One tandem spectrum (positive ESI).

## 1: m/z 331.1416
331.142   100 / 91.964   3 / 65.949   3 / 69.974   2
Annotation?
Composition C19H20N2NaO2+; not identified further. This ion alone may not settle the call. RT = 4.2 min

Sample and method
Sample origin: Rattus norvegicus
Acquired on: Q Exactive
Run details: extract: 50% MeOH; setting: site MI; method: C18 reverse phase, positive mode, Q Exactive; material: cecum
Study: CMI - SEED - Cecum Metabolomics
